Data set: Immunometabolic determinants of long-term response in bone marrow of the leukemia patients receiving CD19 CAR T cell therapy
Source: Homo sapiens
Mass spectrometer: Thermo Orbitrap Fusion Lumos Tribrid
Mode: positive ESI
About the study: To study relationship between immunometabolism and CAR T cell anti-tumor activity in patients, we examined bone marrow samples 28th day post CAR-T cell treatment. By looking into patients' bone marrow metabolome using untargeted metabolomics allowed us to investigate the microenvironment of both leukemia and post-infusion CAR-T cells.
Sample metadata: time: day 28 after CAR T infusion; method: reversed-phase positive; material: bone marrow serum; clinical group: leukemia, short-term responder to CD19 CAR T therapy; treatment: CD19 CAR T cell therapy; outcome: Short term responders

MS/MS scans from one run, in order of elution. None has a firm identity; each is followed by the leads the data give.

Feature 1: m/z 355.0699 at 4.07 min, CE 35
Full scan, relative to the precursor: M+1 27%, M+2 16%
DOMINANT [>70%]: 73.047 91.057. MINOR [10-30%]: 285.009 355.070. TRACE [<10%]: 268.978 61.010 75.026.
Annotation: Likely siloxane background ion.

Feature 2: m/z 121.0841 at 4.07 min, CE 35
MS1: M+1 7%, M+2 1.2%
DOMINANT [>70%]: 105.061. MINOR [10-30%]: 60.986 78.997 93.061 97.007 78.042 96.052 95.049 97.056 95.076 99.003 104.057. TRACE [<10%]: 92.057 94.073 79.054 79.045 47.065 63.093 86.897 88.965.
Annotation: Ion formula probably C8H10N+. What was isolated is the M+1 isotope of that ion.

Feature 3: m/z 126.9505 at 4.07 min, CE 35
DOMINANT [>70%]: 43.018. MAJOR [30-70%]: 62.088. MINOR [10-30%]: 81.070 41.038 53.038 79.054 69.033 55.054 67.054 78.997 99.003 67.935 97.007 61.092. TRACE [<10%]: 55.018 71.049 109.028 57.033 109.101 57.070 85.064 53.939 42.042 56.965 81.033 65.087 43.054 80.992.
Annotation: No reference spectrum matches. Formula: undetermined. The spectrum may be mixed.

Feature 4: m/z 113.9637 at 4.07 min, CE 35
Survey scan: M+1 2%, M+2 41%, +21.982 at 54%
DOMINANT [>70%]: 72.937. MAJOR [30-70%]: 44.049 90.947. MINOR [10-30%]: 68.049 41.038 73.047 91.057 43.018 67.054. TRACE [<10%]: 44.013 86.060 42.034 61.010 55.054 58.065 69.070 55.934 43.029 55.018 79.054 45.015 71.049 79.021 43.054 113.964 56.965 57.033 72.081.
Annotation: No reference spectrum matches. Formula: undetermined.

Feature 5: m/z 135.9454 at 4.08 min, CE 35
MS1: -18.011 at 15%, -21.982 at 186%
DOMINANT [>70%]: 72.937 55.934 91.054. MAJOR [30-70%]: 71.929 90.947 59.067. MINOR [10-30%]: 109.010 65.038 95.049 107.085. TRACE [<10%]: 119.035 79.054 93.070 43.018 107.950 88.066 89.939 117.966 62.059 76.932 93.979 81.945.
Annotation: Likely inorganic or metal-containing ion.

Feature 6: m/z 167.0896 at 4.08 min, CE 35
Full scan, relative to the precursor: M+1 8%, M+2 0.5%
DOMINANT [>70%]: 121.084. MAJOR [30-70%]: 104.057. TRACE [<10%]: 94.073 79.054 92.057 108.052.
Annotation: Ion formula C9H12NO2+; adduct and structure open. What was isolated is the M+1 isotope of that ion.

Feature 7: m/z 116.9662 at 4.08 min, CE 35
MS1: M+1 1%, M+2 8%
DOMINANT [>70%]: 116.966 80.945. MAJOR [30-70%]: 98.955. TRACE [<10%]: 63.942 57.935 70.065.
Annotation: Likely inorganic or metal-containing ion.

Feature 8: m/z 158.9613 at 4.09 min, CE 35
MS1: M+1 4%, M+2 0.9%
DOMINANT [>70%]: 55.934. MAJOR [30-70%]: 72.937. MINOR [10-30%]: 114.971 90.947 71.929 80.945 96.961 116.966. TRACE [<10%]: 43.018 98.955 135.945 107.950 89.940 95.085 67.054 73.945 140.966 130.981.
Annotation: Likely inorganic or metal-containing ion.
